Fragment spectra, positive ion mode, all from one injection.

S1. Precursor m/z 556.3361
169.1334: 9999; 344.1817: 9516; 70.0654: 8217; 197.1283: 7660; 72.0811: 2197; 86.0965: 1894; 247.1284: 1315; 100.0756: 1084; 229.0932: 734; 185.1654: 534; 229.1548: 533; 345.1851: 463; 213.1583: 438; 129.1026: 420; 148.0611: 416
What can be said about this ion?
Low-mass fragments fit 86.0965 C5H12N+, 72.0811 C4H10N+, 70.0654 C4H8N+. Commonly read as 70.0654 (proline immonium), though other structures fit. tR 149 s.

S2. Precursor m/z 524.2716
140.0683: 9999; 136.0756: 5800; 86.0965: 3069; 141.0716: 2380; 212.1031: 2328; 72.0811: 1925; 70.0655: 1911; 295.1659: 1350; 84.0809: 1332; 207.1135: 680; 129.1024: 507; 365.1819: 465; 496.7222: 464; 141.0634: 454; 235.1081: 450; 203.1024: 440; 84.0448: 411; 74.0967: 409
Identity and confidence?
Low-mass fragments fit 129.1024 C6H13N2O+, 86.0965 C5H12N+, 84.0809 C5H10N+, 72.0811 C4H10N+, 70.0655 C4H8N+. Commonly read as 86.0965 (leucine or isoleucine immonium), 70.0655 (proline immonium), though other structures fit. tR 155 s.

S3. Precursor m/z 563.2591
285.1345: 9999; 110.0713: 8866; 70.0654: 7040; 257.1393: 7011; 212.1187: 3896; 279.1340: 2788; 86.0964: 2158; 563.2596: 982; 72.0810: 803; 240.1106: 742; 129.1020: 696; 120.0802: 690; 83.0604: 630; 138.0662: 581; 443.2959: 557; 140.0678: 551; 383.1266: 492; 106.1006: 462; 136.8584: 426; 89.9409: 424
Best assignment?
Tentative composition C29H35N6O6+. Estimated probability 0.54. tR 155 s.
Candidates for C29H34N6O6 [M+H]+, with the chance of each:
NC(Cc1cnc[nH]1)C(=O)NC(Cc1ccccc1)C(=O)N1CCCC1C(=O)NC(Cc1ccc(O)cc1)C(=O)O (in silico) 0.08
NC(Cc1ccccc1)C(=O)NC(Cc1cnc[nH]1)C(=O)N1CCCC1C(=O)NC(Cc1ccc(O)cc1)C(=O)O (in silico) 0.03
other 0.89
Peak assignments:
563.2596: C29H35N6O6+ precursor
212.1187: C13H14N3+
138.0662: C6H8N3O+
129.1020: C6H13N2O+
120.0802: C8H10N+
110.0713: C5H8N3+
86.0964: C5H12N+
83.0604: C4H7N2+
72.0810: C4H10N+
70.0654: C4H8N+

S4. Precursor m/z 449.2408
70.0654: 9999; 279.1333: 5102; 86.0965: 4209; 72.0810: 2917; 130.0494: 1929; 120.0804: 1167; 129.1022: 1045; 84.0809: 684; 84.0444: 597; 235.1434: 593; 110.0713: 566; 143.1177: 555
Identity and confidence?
Tentative composition C22H33N4O6+. Estimated probability 0.56. tR 158 s.
Peak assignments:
279.1333: C14H19N2O4+ (loss of C8H14N2O2)
235.1434: C13H19N2O2+
143.1177: C7H15N2O+
130.0494: C5H8NO3+
129.1022: C6H13N2O+
120.0804: C8H10N+
110.0713: C5H8N3+
86.0965: C5H12N+
84.0809: C5H10N+
84.0444: C4H6NO+
72.0810: C4H10N+
70.0654: C4H8N+

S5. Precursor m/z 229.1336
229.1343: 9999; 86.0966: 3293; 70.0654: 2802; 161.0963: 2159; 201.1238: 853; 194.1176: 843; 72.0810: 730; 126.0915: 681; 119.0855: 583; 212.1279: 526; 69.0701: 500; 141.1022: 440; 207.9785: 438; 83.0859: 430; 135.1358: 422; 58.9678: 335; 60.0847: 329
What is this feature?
Tentative composition C14H17N2O+. Estimated probability 0.78. tR 159 s.
Peak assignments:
229.1343: C14H17N2O+ precursor
161.0963: C11H13O+ (loss of C3H4N2)
141.1022: C7H13N2O+ (loss of C7H4)
126.0915: C7H12NO+ (loss of C7H5N)
119.0855: C9H11+ (loss of C5H6N2O)
86.0966: C5H12N+ (loss of C9H5NO)
83.0859: C6H11+ (loss of C8H6N2O)
72.0810: C4H10N+ (loss of C10H7NO)
70.0654: C4H8N+ (loss of C10H9NO)
69.0701: C5H9+ (loss of C9H8N2O)

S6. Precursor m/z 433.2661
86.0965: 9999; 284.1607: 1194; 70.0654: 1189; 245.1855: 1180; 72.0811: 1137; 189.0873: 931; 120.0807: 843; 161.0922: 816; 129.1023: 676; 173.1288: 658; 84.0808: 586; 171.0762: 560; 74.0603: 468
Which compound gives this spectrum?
Tentative composition C19H37N4O7+. Estimated probability 0.69. tR 162 s.
Peak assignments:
284.1607: C13H22N3O4+ (loss of C6H15NO3)
245.1855: C12H25N2O3+ (loss of C7H12N2O4)
189.0873: C7H13N2O4+
173.1288: C8H17N2O2+
171.0762: C7H11N2O3+
161.0922: C6H13N2O3+
129.1023: C6H13N2O+
120.0807: C8H10N+
86.0965: C5H12N+
84.0808: C5H10N+
74.0603: C3H8NO+
72.0811: C4H10N+
70.0654: C4H8N+

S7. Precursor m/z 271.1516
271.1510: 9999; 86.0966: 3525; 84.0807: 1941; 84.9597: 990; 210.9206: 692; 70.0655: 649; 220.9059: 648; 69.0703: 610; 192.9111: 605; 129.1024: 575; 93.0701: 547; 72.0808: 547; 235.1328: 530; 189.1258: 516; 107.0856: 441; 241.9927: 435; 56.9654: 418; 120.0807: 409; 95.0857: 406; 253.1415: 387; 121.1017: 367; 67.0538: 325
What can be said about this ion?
Mass differences fit H2O to 253.1415. Low-mass fragments fit 129.1024 C6H13N2O+, 121.1017 C9H13+, 120.0807 C8H10N+, 107.0856 C8H11+, 95.0857 C7H11+, 93.0701 C7H9+, 86.0966 C5H12N+, 84.0807 C5H10N+, 72.0808 C4H10N+, 70.0655 C4H8N+, 69.0703 C5H9+, 67.0538 C5H7+. Commonly read as 86.0966 (leucine or isoleucine immonium), 84.0807 (lysine or pipecolate immonium), 70.0655 (proline immonium), though other structures fit. Ranked ion formulas (unconfirmed): C8H24N4O4P+, score 0.24. tR 164 s.

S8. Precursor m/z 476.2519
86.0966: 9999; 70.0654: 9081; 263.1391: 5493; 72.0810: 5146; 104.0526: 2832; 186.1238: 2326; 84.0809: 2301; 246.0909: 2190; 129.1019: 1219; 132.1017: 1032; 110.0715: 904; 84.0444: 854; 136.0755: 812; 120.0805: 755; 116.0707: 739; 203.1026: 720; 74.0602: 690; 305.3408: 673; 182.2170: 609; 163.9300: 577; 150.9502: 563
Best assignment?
Likely formula C23H33N5O6 ([M+H]+, ion C23H34N5O6+). Estimated probability 0.82. tR 170 s.
Candidates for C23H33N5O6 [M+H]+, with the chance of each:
CC(C)C(NC(=O)C(N)CC(N)=O)C(=O)N1CCCC1C(=O)NC(Cc1ccccc1)C(=O)O (in silico) 0.17
other 0.83
Peak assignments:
263.1391: C14H19N2O3+
246.0909: C17H12NO+
203.1026: C8H15N2O4+
186.1238: C8H16N3O2+
136.0755: C8H10NO+
132.1017: C6H14NO2+
129.1019: C6H13N2O+
120.0805: C8H10N+
116.0707: C5H10NO2+
110.0715: C5H8N3+
86.0966: C5H12N+
84.0809: C5H10N+
84.0444: C4H6NO+
74.0602: C3H8NO+
72.0810: C4H10N+
70.0654: C4H8N+

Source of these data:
Organism: Rattus norvegicus
Acquired on: maXis
Method: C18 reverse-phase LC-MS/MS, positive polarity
Material: feces
Title: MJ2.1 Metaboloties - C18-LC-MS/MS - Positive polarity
